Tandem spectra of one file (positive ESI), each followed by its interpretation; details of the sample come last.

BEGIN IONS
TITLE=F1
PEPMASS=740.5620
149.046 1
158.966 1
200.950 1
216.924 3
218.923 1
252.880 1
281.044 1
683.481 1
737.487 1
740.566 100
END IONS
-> Composition C40H79NNaO9+; not identified further. Another ion of the same compound would help confirm this. Retention 9.7 min.

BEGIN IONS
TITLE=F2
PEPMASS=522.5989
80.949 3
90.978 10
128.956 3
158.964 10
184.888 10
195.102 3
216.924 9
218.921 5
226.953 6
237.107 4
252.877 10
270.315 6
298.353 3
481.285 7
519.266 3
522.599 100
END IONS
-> Likely inorganic or metal-containing ion. Retention 10.3 min.

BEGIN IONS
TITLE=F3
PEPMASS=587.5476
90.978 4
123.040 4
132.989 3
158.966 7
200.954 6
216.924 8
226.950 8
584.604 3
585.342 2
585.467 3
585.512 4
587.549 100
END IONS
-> Likely inorganic or metal-containing ion. Retention 10.8 min.

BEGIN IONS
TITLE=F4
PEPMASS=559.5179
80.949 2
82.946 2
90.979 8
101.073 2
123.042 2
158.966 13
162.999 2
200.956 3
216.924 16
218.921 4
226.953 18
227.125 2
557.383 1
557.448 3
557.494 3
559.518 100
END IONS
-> Likely inorganic or metal-containing ion. Retention 10.7 min.

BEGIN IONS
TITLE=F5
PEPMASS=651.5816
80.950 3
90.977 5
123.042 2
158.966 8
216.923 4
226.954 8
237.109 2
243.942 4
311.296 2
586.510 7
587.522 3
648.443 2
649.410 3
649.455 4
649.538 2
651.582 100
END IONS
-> Likely inorganic or metal-containing ion. A better scan would help confirm this. Retention 10.7 min.

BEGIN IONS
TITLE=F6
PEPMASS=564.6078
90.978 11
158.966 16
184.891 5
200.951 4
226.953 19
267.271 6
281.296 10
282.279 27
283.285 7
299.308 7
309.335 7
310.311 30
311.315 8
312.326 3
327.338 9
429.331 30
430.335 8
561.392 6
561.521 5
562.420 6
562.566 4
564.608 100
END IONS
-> Best ion formula, uncertain: C38H78NO+. Retention 9.8 min.

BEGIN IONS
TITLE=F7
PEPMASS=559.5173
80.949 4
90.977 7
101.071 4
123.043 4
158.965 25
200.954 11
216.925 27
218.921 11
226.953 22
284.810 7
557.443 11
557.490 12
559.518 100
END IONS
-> Likely inorganic or metal-containing ion. Retention 10.1 min.

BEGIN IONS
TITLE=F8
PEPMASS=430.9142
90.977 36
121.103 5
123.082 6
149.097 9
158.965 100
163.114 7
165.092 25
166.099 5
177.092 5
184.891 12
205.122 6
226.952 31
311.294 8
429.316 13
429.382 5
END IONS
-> Likely inorganic or metal-containing ion. Retention 10.1 min.

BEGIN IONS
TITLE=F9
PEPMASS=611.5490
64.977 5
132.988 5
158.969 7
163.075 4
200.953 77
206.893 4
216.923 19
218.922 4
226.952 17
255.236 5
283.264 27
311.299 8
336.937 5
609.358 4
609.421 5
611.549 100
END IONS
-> Likely inorganic or metal-containing ion. Retention 10.6 min.

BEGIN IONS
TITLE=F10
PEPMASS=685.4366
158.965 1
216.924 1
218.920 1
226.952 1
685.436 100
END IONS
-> Composition C42H63NaO4P+; not identified further. Another ion of the same compound would help confirm this. Retention 10.9 min.

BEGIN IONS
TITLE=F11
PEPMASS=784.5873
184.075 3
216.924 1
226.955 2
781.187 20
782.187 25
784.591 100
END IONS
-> Best ion formula, uncertain: C44H83NO8P+. Retention 9.7 min.

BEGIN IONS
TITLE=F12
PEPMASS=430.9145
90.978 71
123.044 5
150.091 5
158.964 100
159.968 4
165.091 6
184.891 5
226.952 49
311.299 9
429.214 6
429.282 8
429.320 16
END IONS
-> Likely inorganic or metal-containing ion. Retention 10.6 min.

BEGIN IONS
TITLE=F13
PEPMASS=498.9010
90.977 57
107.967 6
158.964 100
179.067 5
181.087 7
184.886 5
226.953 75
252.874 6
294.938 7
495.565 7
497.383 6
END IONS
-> Likely salt cluster ion: C7H3O10F6Na6+. Retention 10.4 min.

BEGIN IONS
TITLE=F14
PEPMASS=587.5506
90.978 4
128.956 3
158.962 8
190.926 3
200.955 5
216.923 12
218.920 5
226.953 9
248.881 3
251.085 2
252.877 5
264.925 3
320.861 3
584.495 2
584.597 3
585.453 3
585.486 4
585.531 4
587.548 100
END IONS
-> Likely inorganic or metal-containing ion. Retention 10.2 min.

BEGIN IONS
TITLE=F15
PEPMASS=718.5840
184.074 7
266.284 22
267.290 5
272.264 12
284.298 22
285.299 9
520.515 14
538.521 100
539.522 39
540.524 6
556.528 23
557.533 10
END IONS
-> Probably HexCer 34:0;O3, C40H79NO9, as [M+H]+. Retention 9.7 min.
Assigned peaks: 266.284: C18H36N+; 284.298: C18H38NO+; 520.515: C34H66NO2+ loss of C6H14O7; 538.521: C34H68NO3+ loss of C6H12O6

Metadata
Species: Mus musculus
Mass spectrometer: maXis
Sample: extract: 50% methanol; material: feces; sex: male; health: unhealthy (Salmonella infected); treatment: Salmonella infection; time: day 11; method: C18 reverse phase, positive ESI, Bruker maXis Impact
Dataset: SEED - Mouse Fecal Samples
